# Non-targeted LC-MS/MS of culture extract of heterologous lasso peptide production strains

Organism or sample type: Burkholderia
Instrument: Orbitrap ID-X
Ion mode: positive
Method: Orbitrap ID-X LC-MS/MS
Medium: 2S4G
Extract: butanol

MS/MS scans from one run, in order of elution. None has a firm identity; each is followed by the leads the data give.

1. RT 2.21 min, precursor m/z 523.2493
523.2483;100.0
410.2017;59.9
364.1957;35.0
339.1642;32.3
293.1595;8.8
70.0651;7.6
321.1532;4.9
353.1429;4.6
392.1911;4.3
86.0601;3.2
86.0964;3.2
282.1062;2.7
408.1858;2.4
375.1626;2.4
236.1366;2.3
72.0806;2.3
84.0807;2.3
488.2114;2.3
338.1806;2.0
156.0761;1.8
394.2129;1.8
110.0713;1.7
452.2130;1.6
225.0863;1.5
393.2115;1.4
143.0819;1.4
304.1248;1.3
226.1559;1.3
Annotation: Likely formula C21H36N6O8 ([M+Na]+, ion C21H36N6NaO8+). Another ion of the same compound would help confirm this. (p = 0.75).
Peak formulas, by exact mass: 523.2483: C21H36N6NaO8+ (precursor); 410.2017: C16H29N5NaO6+ (C5H7NO2 lost); 408.1858: C16H27N5NaO6+ (C5H9NO2 lost); 392.1911: C16H27N5NaO5+ (C5H9NO3 lost); 339.1642: C13H24N4NaO5+ (C8H12N2O3 lost); 282.1062: C10H17N3NaO5+; 86.0964: C5H12N+; 86.0601: C4H8NO+; 70.0651: C4H8N+

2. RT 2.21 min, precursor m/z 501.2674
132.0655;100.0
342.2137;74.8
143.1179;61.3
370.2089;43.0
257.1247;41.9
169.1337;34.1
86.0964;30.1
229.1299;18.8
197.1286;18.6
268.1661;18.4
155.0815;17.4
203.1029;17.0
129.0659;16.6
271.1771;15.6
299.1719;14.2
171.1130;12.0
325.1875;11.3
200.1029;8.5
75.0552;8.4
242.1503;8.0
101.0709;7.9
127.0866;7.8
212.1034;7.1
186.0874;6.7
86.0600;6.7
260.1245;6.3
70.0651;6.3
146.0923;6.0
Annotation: Likely formula C21H36N6O8 ([M+H]+, ion C21H37N6O8+). (p = 0.80).
Peak formulas, by exact mass: 370.2089: C16H28N5O5+ (C5H9NO3 lost); 325.1875: C15H25N4O4+ (C6H12N2O4 lost); 299.1719: C13H23N4O4+; 271.1771: C12H23N4O3+; 268.1661: C13H22N3O3+; 260.1245: C10H18N3O5+; 257.1247: C10H17N4O4+; 242.1503: C11H20N3O3+; 229.1299: C9H17N4O3+; 212.1034: C9H14N3O3+; 203.1029: C8H15N2O4+; 200.1029: C8H14N3O3+; 197.1286: C10H17N2O2+; 186.0874: C7H12N3O3+; 171.1130: C8H15N2O2+; 169.1337: C9H17N2O+; 155.0815: C7H11N2O2+; 146.0923: C5H12N3O2+; 143.1179: C7H15N2O+; 132.0655: C5H10NO3+; 129.0659: C5H9N2O2+; 127.0866: C6H11N2O+; 101.0709: C4H9N2O+; 86.0964: C5H12N+; 86.0600: C4H8NO+; 75.0552: C2H7N2O+; 70.0651: C4H8N+

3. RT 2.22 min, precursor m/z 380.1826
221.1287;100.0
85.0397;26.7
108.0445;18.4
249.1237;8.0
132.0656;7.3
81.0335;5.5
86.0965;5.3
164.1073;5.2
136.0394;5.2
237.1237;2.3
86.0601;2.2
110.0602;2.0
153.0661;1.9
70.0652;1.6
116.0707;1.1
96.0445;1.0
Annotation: Ranked ion formulas (unconfirmed): C18H26N3O6+, score 0.50. If right, neutral C18H25N3O6, [M+H]+. If C18H26N3O6+: assigned ions: 249.1237 C13H17N2O3+, 221.1287 C12H17N2O2+, 164.1073 C10H14NO+, 136.0394 C7H6NO2+, 132.0656 C5H10NO3+, 108.0445 C6H6NO+, 86.0965 C5H12N+, 85.0397 C3H5N2O+, 81.0335 C5H5O+.
